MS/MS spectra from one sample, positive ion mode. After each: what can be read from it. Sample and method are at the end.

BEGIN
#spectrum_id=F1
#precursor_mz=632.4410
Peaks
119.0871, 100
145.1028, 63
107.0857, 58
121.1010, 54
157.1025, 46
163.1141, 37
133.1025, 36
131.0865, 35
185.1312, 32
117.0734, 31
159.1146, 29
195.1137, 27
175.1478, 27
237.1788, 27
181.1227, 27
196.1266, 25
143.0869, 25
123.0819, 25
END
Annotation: By mass alone: 157.1025 C12H13+, 145.1028 C11H13+, 143.0869 C11H11+, 133.1025 C10H13+, 131.0865 C10H11+, 123.0819 C8H11O+, 119.0871 C9H11+, 107.0857 C8H11+.

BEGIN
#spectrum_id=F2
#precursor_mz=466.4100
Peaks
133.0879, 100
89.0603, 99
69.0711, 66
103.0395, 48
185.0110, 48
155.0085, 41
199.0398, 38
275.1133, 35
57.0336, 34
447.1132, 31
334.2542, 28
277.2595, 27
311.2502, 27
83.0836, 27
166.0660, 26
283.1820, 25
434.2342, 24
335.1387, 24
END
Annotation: By mass alone: 103.0395 C4H7O3+, 89.0603 C4H9O2+, 69.0711 C5H9+, 57.0336 C3H5O+.

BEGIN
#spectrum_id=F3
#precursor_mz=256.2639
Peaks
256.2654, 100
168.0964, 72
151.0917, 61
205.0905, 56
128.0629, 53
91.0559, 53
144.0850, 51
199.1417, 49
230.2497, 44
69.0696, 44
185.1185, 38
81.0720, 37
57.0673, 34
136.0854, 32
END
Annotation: Best ion formula, uncertain: C16H34NO+. This spectrum alone may not be enough to confirm it. Much of the strong signal is not assigned to this ion.

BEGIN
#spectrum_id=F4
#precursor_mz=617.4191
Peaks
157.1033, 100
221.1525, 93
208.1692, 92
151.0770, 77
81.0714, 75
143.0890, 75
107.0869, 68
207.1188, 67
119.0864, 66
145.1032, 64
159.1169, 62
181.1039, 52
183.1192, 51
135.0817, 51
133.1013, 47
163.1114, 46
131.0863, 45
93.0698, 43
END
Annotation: By mass alone: 145.1032 C11H13+, 131.0863 C10H11+, 119.0864 C9H11+, 107.0869 C8H11+, 93.0698 C7H9+, 81.0714 C6H9+.

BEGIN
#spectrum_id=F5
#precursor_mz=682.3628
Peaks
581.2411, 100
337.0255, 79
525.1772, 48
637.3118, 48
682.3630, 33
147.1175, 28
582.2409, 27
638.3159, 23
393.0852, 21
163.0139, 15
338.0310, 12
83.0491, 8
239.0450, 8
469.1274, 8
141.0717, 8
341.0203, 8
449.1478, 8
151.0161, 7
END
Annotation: By mass alone: 147.1175 C11H15+, 141.0717 C11H9+.

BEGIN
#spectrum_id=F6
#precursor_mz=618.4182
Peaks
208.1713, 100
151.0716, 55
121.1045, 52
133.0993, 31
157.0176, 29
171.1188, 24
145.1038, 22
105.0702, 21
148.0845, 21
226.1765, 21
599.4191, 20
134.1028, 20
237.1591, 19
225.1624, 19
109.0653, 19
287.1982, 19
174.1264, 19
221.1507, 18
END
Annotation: Best ion formula, uncertain: C32H61NO8P+. Another ion of the same compound would help confirm this.

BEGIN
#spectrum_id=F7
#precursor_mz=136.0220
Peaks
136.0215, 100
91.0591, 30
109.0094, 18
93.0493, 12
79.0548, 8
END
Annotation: Best ion formula, uncertain: C7H6NS+.

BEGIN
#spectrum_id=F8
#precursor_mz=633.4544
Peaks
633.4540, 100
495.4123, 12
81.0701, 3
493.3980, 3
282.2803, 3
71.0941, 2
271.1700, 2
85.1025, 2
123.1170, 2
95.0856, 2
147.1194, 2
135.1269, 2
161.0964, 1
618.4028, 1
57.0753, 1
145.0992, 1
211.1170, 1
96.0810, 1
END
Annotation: Best ion formula, uncertain: C32H66NaO10+. Another ion of the same compound would help confirm this.

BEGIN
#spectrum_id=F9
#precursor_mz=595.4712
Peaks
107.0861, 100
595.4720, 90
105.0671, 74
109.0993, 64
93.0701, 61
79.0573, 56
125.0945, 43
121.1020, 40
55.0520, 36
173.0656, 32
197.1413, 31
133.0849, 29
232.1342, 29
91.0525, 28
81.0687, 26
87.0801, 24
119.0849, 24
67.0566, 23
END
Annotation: Best ion formula, uncertain: C39H63O4+. Much of the strong signal is not assigned to this ion.

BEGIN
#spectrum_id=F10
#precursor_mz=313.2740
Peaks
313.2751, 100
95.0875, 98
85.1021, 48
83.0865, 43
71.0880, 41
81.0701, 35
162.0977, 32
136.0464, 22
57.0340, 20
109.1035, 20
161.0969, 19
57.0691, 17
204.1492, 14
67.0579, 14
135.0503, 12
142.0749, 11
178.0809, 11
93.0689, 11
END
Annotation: Ion formula C19H37O3+; adduct and structure open.

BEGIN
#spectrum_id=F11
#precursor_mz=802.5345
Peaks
146.9829, 100 = C2H5NaO4P+
802.5320, 46 = C44H78NNaO8P+ precursor
619.4675, 41
184.0754, 34
86.0967, 32 = C5H12N+
621.4788, 28
743.4600, 21
745.4648, 12 = C40H69NNaO8P+•
620.4705, 11
81.0717, 11
755.4293, 10
744.4638, 9
109.1019, 7 = C8H13+
622.4835, 7
67.0558, 7
599.4971, 6
133.1049, 6
135.1163, 5
END
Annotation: Ion formula C44H78NNaO8P+; adduct and structure open. Class: Glycerophospholipids.

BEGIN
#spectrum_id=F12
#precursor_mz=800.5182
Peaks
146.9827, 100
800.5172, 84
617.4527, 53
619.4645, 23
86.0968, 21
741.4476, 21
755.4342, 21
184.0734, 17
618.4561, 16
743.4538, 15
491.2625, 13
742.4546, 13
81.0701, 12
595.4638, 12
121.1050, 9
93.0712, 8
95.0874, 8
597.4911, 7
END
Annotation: Neutral losses: C3H9N to 741.4476. By mass alone: 93.0712 C7H9+, 86.0968 C5H12N+, 81.0701 C6H9+. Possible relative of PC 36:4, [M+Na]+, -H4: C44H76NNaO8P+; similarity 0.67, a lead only.

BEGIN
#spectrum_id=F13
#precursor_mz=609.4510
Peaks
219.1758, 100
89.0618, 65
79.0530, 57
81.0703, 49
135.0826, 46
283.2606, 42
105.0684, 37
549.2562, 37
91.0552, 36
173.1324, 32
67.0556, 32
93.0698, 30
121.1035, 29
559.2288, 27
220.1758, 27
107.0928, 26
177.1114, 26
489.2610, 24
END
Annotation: By mass alone: 93.0698 C7H9+, 91.0552 C7H7+, 81.0703 C6H9+, 67.0556 C5H7+.

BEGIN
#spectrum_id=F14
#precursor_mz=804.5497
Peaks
184.0743, 100
146.9838, 45 = C2H5NaO4P+
804.5466, 40 = C44H80NNaO8P+ precursor
621.4794, 23
86.1001, 21
599.4977, 16
622.4887, 11
185.0773, 10
93.0775, 7
746.4794, 6 = C40H70NNaO8P+ (C4H10 lost)
745.4833, 6 = C41H71NaO8P+ (C3H9N lost)
95.0875, 6
623.4905, 5
331.2663, 4 = C22H35O2+
620.4841, 4
748.5118, 4
610.4580, 4 = C33H66NNaO5P+ (C11H14O3 lost)
135.1171, 4 = C10H15+
END
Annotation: Best ion formula, uncertain: C44H80NNaO8P+. Class: Glycerophospholipids.

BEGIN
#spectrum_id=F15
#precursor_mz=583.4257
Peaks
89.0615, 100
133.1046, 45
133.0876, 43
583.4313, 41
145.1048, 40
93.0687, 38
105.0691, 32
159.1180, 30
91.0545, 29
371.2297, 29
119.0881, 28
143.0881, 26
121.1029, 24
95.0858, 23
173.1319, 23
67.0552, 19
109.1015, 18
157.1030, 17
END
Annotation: By mass alone: 159.1180 C12H15+, 157.1030 C12H13+, 121.1029 C9H13+, 109.1015 C8H13+, 95.0858 C7H11+, 91.0545 C7H7+, 67.0552 C5H7+.

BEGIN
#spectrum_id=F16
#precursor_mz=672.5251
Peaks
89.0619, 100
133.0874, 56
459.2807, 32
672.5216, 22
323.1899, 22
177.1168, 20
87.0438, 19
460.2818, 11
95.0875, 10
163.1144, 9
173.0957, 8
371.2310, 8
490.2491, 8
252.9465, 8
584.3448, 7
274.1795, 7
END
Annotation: Likely formula C34H70O11 ([M+NH4]+, ion C34H74NO11+).

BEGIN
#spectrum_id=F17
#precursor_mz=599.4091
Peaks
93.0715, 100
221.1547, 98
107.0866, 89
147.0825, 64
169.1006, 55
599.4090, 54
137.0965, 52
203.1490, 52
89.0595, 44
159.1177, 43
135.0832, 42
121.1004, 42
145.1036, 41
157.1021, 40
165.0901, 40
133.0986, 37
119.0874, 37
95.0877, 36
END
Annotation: By mass alone: 159.1177 C12H15+, 157.1021 C12H13+, 119.0874 C9H11+, 107.0866 C8H11+, 93.0715 C7H9+, 89.0595 C4H9O2+.

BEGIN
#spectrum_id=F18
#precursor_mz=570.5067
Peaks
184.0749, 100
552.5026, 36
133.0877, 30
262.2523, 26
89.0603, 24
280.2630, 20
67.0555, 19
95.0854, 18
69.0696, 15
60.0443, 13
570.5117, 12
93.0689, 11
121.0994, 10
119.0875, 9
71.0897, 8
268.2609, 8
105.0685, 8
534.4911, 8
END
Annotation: By mass alone: 89.0603 C4H9O2+, 69.0696 C5H9+, 67.0555 C5H7+, 60.0443 C2H6NO+.

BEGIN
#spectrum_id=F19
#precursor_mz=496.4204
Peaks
89.0608, 100
133.0869, 53
283.1763, 36 = C12H27O7+
284.1726, 8 = C11H26NO7+
134.0915, 6
178.1171, 6
177.1118, 4
239.1420, 4
194.1138, 4
71.0871, 3
195.1279, 3
103.0352, 3
END
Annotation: Likely formula C26H54O7 ([M+NH4]+, ion C26H58NO7+). Class: Organooxygen compounds.
Possible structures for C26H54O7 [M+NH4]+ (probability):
  3,6,9,12,15,18-Hexaoxadotriacontan-1-ol, CCCCCCCCCCCCCCOCCOCCOCCOCCOCCOCCO: 30%
  CCCCCCCCCCCCC(C)OCCOCCOCCOCCOCCOCCO (in silico): 7%
  not listed: 63%
